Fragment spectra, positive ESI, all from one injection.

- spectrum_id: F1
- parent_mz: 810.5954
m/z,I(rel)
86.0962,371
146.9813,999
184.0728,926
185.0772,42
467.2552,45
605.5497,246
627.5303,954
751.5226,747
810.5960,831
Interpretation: Best ion formula, uncertain: C44H86NNaO8P+. This ion alone may not settle the call.
Fragment ions: 86.0962 C5H12N+; 146.9813 C2H5NaO4P+; 605.5497 C39H73O4+; 751.5226 C41H77NaO8P+ (loss of C3H9N); 810.5960 precursor

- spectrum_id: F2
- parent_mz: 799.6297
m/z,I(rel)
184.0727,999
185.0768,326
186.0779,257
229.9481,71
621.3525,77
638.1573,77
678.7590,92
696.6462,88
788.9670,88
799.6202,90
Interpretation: Best ion formula, uncertain: C45H88N2O7P+. This ion alone may not settle the call.
Fragment ions: 184.0727 C5H15NO4P+; 799.6202 precursor

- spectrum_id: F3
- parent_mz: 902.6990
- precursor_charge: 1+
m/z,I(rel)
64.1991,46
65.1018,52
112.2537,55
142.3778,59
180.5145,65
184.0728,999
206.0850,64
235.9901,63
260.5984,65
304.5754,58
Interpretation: C54H97NO7P+; most likely C54H96NO7P as [M+H]+. No structure assigned. Class: Glycerophospholipids.
Fragment ions: 184.0728 C5H15NO4P+

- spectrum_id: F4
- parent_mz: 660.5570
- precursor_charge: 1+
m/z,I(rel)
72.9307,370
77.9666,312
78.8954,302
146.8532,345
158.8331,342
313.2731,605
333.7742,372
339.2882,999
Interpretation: C41H74NO5+; most likely C41H70O5 as [M+NH4]+. No structure assigned. Some main peaks are unassigned, so the spectrum may be mixed.

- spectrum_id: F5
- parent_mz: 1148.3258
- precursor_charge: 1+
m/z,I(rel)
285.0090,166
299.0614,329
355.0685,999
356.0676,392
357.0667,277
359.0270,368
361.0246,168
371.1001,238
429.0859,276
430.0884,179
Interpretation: Reads as siloxane background ion.

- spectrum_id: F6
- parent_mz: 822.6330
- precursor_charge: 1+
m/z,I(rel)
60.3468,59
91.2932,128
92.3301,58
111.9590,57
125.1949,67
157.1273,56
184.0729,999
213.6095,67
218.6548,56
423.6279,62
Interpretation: C48H89NO7P+; most likely C48H88NO7P as [M+H]+. No structure assigned. A better scan would help confirm this.
Fragment ions: 184.0729 C5H15NO4P+

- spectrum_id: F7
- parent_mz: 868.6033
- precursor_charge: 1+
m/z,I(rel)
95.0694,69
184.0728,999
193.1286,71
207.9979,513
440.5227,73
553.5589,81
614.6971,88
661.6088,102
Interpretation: Best ion formula, uncertain: C46H88NNaO10P+. This ion alone may not settle the call.
Fragment ions: 207.9979 C3H8NNaO6P+

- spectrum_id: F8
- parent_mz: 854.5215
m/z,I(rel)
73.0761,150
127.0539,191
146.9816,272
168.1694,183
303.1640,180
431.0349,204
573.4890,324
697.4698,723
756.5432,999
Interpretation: Mass differences fit H3PO4 to 756.5432.

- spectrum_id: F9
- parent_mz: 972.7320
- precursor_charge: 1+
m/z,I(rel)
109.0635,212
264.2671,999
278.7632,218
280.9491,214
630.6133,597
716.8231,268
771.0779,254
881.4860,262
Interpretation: C54H102NO13+; most likely C54H101NO13 as [M+H]+. No structure assigned.

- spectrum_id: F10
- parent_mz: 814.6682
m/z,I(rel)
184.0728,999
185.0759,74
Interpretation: Best ion formula, uncertain: C47H93NO7P+. Class: Glycerophospholipids.
Fragment ions: 184.0728 C5H15NO4P+

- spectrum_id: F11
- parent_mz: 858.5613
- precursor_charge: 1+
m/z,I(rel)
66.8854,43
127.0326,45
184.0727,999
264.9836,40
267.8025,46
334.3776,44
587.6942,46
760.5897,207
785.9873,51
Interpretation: Best ion formula, uncertain: C47H82NNaO9P+.

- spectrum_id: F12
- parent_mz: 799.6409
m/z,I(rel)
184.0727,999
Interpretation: Probably PC O-38:3, C46H88NO7P, as [M+H]+. The selected precursor is its M+1 isotope peak.

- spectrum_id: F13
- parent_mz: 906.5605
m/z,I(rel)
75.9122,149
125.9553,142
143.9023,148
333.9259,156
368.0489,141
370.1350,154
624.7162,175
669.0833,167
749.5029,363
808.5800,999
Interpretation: Mass differences fit H3PO4 to 808.5800.

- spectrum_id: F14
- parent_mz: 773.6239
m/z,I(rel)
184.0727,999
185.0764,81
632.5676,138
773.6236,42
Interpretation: [M+H]+ of PC O-36:2, C44H86NO7P. The selected precursor is its M+1 isotope peak.

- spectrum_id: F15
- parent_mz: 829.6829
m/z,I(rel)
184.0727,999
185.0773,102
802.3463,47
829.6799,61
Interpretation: Probably PC O-40:2, C48H94NO7P, as [M+H]+. The selected precursor is its M+1 isotope peak.

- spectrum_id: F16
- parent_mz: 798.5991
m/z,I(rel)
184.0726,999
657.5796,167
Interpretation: Best ion formula, uncertain: C45H85NO8P+. Class: Glycerophospholipids.
Fragment ions: 184.0726 C5H15NO4P+; 657.5796 C43H77O4+

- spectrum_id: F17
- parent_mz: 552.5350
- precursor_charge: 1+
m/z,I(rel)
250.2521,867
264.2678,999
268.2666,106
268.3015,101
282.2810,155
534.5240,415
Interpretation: A weak lead: Cer 35:1;O2, C35H69NO3, [M+H]+.
Fragment ions: 250.2521 C17H32N+; 264.2678 C18H34N+; 534.5240 C35H68NO2+ (loss of H2O)

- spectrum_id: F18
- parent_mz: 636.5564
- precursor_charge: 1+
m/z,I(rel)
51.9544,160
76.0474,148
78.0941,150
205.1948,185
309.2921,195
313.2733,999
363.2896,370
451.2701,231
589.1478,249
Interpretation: Best ion formula, uncertain: C39H74NO5+.
Fragment ions: 205.1948 C15H25+; 313.2733 C19H37O3+; 363.2896 C23H39O3+

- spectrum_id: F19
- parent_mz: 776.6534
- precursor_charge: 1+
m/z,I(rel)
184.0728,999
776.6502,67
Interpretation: C44H91NO7P+; most likely C44H90NO7P as [M+H]+. No structure assigned. Class: Glycerophospholipids. A better scan would help confirm this.
Fragment ions: 184.0728 C5H15NO4P+; 776.6502 precursor

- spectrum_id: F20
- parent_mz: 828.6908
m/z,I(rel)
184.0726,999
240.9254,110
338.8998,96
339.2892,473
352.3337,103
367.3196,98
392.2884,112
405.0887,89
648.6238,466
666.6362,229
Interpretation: Mass differences fit C6H10O5 to 666.6362, C6H12O6 to 648.6238.

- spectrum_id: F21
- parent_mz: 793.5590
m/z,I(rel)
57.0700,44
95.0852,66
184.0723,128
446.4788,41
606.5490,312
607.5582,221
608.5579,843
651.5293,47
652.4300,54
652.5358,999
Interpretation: Mass differences fit C2H8NO4P to 652.5358.

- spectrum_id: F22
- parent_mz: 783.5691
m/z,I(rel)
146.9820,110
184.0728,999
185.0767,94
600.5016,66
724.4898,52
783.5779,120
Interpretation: Composition C42H82NNaO8P+; not identified further. Class: Glycerophospholipids. The selected precursor is its M+1 isotope peak.

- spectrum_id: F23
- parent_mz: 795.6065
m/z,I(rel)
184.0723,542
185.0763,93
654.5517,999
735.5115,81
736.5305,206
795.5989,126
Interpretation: Best ion formula, uncertain: C46H85NO7P+. The selected precursor is its M+1 isotope peak.

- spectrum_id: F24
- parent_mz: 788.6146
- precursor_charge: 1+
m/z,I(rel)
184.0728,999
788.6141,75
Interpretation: C44H87NO8P+; most likely C44H86NO8P as [M+H]+. No structure assigned. Class: Glycerophospholipids.
Fragment ions: 184.0728 C5H15NO4P+; 788.6141 precursor

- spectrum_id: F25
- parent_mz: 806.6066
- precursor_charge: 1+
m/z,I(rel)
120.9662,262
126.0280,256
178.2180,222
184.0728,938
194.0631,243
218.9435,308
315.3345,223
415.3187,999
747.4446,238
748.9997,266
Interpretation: Best ion formula, uncertain: C47H85NO7P+. Some main peaks are unassigned, so the spectrum may be mixed.

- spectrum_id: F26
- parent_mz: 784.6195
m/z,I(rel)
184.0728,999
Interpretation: Best ion formula, uncertain: C45H87NO7P+.
Fragment ions: 184.0728 C5H15NO4P+

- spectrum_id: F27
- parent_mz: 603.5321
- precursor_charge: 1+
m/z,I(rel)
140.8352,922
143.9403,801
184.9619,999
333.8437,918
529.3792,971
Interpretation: Reads as inorganic or metal-containing ion.

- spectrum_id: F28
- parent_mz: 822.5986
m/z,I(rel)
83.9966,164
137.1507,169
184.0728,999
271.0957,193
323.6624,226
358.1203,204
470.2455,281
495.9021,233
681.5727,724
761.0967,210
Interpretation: Best ion formula, uncertain: C47H85NO8P+.
Fragment ions: 184.0728 C5H15NO4P+; 271.0957 C16H15O4+

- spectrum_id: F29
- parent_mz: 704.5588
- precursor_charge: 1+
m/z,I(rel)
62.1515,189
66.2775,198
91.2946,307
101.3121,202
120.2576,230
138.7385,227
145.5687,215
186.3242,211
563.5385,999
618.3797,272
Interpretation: Best ion formula, uncertain: C39H79NO7P+. Some main peaks are unassigned, so the spectrum may be mixed.

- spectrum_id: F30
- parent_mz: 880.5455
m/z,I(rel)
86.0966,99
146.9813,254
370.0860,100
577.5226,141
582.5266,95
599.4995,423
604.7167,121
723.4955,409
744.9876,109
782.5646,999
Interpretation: Mass differences fit H3PO4 to 782.5646.

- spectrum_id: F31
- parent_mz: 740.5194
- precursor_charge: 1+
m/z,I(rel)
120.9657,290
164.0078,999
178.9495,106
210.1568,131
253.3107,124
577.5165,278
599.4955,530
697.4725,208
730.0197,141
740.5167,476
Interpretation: Composition C39H76NNaO8P+; not identified further. This ion alone may not settle the call.

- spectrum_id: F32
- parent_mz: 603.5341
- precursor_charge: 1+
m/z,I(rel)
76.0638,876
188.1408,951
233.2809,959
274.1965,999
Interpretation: Best ion formula, uncertain: C39H71O4+. Some main peaks are unassigned, so the spectrum may be mixed.

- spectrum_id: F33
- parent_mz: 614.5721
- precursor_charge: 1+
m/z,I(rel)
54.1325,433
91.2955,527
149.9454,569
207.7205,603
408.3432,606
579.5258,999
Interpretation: Best ion formula, uncertain: C37H76NO5+. Some main peaks are unassigned, so the spectrum may be mixed.

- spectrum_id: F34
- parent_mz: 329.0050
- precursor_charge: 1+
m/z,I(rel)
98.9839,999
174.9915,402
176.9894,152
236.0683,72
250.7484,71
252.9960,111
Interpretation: Best ion formula, uncertain: C9H19Cl3O4P+. The selected precursor is its M+2 isotope peak.

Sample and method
Species: Homo sapiens
Acquired on: Thermo Q Exactive Orbitrap
Study design: Lipidomics of CWR22res prostate cancer cells comparing empty-vector control with THEM6 overexpression. Part of a study of how THEM6 shapes lipid remodelling, especially ether lipids, in castration-resistant prostate cancer. Each line was run in three biological replicates with three injection sets.
Material: prostate cancer cells
Genotype: THEM6 overexpression
Strain: CWR22res
Extract: butanol-methanol 1:1
This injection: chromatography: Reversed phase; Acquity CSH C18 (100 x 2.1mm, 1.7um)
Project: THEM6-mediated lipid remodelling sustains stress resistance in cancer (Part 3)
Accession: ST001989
